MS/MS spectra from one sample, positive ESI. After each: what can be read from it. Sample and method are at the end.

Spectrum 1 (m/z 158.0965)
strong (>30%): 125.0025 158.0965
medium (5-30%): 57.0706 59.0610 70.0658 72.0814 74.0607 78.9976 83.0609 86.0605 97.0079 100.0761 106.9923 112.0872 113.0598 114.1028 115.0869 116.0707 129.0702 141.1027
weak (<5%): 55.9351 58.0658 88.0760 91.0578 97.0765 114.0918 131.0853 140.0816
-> Tentative composition C11H12N+. A better scan would help confirm this. Eluted at 14.3 min.

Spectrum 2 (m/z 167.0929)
strong (>30%): 125.0823 [C5H9N4+ loss of C2H2O]
medium (5-30%): 109.0764 [C6H9N2+ loss of CH2N2O] 115.9643 116.9721 117.9597 124.0870 [C6H10N3+ loss of HNCO] 133.9748 142.9669 150.1024 167.0927 [C7H11N4O+ precursor]
weak (<5%): 56.0502 [C3H6N+] 83.0610 84.0450 111.0918 [C6H11N2+ loss of CN2O] 118.9677 122.0713 126.0868
-> Ion C7H11N4O+, likely [M+H]+ of C7H10N4O; structure open. Eluted at 14.3 min.

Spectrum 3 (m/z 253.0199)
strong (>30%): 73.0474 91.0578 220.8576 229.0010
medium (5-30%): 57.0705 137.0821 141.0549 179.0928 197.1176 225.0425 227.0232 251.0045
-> Likely iron adduct ion: FeC7H17O4S+. Eluted at 14.4 min.

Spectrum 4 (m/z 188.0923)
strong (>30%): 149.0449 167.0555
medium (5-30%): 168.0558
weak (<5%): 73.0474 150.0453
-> Reads as siloxane background ion. Eluted at 14.4 min.

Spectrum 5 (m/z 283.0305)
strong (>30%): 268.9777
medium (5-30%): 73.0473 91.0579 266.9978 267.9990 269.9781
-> Reads as inorganic or metal-containing ion. Eluted at 14.3 min.

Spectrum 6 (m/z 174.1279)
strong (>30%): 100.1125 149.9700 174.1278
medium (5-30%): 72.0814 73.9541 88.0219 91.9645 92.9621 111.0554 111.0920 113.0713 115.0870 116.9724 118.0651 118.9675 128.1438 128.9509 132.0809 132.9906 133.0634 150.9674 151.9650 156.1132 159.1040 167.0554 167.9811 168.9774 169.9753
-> Tentative composition C12H16N+. Some main peaks are unassigned, so the spectrum may be mixed. Eluted at 14.4 min.

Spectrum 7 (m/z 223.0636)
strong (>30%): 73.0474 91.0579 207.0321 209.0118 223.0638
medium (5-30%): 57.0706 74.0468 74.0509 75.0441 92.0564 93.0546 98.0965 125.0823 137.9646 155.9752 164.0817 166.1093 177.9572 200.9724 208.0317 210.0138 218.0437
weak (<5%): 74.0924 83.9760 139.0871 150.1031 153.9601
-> Reads as inorganic or metal-containing ion. A better scan would help confirm this. Eluted at 14.4 min.

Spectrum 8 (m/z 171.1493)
strong (>30%): 72.0450 [C3H6NO+ loss of C6H13N] 89.0714 [C3H9N2O+ loss of C6H10] 171.1491 [C9H19N2O+ precursor]
medium (5-30%): 55.0549 [C4H7+] 70.0657 [C4H8N+] 72.0813 [C4H10N+ loss of C5H9NO] 73.0476 83.0861 [C6H11+ loss of C3H8N2O] 91.0579 92.0500 [C6H6N+ loss of C3H13NO] 93.0578 111.0916 [C6H11N2+ loss of C3H8O] 116.9723 147.9688
weak (<5%): 58.0657 59.0609 [C2H7N2+] 69.0705 83.0607 88.0762 97.0764 113.1075 [C6H13N2+ loss of C3H6O] 146.9723 154.0969 164.9841
-> Ion C9H19N2O+, likely [M+H]+ of C9H18N2O; structure open. Eluted at 14.3 min.
Candidates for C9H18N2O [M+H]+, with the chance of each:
- 0.14 3-Cyclohexyl-1,1-dimethylurea, CN(C)C(=O)NC1CCCCC1
- 0.86 none of these

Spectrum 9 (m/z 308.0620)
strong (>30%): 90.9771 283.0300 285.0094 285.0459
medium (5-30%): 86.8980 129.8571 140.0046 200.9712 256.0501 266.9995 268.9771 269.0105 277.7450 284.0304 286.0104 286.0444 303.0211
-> Reads as metal adduct ion. Eluted at 14.4 min.

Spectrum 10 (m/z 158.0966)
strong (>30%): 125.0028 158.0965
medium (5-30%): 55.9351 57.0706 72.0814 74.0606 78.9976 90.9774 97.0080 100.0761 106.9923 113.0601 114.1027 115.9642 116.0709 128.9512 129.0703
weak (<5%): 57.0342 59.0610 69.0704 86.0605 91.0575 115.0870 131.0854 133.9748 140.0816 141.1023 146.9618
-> Small ions: 131.0854 C10H11+, 129.0703 C10H9+, 69.0704 C5H9+. Eluted at 14.4 min.

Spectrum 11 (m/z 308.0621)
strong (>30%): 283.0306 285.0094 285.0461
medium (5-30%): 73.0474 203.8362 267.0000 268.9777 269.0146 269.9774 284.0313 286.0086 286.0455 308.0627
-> Reads as metal adduct ion. Eluted at 14.3 min.

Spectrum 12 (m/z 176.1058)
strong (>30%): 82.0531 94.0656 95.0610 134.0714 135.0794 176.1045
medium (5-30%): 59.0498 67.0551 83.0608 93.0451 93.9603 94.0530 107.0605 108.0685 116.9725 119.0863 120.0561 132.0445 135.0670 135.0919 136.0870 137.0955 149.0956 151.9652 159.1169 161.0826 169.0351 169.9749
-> Small ions: 161.0826 C8H9N4+, 136.0870 C7H10N3+, 135.0919 C8H11N2+, 135.0670 C6H7N4+, 134.0714 C7H8N3+, 120.0561 C6H6N3+, 107.0605 C6H7N2+, 94.0656 C6H8N+. Eluted at 14.3 min.

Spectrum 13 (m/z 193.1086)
strong (>30%): 161.0822 [C8H9N4+ loss of CH4O]
medium (5-30%): 68.0499 [C4H6N+] 83.0858 [C6H11+] 93.0457 [C5H5N2+] 95.0608 [C5H7N2+ loss of C4H6N2O] 109.0761 [C6H9N2+ loss of C3H4N2O] 110.0714 [C5H8N3+ loss of C4H5NO] 110.0965 [C7H12N+ loss of C2HN3O] 111.0917 [C6H11N2+ loss of C3H2N2O] 120.0556 [C6H6N3+ loss of C3H7NO] 151.0974 [C7H11N4+ loss of C2H2O] 151.1225 153.1140 162.0853 165.1132 [C8H13N4+ loss of CO] 167.0551 179.0925 [C8H11N4O+ loss of CH2] 193.1075 [C9H13N4O+ precursor]
weak (<5%): 70.0653 [C4H8N+] 82.0652 [C5H8N+] 93.0704 111.0798 112.0871 137.0827 [C6H9N4+ loss of C3H4O] 149.0460 149.0593 150.1026 [C8H12N3+ loss of HNCO] 152.1050
-> Ion C9H13N4O+, likely [M+H]+ of C9H12N4O; structure open. Eluted at 14.3 min.

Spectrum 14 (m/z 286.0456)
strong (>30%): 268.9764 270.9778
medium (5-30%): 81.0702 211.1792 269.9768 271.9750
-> Reads as inorganic or metal-containing ion. Eluted at 14.3 min.

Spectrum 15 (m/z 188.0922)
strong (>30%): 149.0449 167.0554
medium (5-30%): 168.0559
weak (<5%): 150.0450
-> Reads as siloxane background ion. Eluted at 14.3 min.

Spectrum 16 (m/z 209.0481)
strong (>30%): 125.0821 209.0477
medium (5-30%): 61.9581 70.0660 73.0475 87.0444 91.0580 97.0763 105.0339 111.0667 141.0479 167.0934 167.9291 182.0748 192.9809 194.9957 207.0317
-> Reads as siloxane background ion. A better scan would help confirm this. Eluted at 14.4 min.

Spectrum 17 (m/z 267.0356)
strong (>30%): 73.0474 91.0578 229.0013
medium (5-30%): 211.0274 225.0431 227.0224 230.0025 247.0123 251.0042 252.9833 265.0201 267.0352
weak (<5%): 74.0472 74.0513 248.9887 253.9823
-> Reads as metal adduct ion. A better scan would help confirm this. Eluted at 14.4 min.

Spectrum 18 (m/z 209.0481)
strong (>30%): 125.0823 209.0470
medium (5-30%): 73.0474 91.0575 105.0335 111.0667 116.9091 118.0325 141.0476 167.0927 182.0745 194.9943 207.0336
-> Reads as metal adduct ion. A better scan would help confirm this. Eluted at 14.3 min.

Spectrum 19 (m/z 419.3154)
strong (>30%): 57.0706 [C4H9+] 71.0862 [C5H11+] 85.1017 [C6H13+] 149.0234 [C8H5O3+]
medium (5-30%): 150.0266
weak (<5%): 72.0895
-> Ion C26H43O4+, likely [M+H]+ of C26H42O4; structure open. Likely class: Benzene and substituted derivatives. Eluted at 14.4 min.
Candidates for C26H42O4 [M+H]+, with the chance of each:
- 0.30 Diisononyl phthalate, CC(C)CCCCCCOC(=O)c1ccccc1C(=O)OCCCCCCC(C)C
- 0.05 Bis(3,5,5-trimethylhexyl) phthalate, CC(CCOC(=O)c1ccccc1C(=O)OCCC(C)CC(C)(C)C)CC(C)(C)C
- 0.03 bis(2,4-dimethylheptyl) benzene-1,2-dicarboxylate, CCCC(C)CC(C)COC(=O)c1ccccc1C(=O)OCC(C)CC(C)CCC
- 0.62 none of these

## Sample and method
Instrument: Q Exactive HF
Preparation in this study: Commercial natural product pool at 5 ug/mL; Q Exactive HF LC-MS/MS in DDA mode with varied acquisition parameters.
Material: commercial natural products pool
Method: DDA, isolation window setting 3
Dose: 5 ug/mL
Study: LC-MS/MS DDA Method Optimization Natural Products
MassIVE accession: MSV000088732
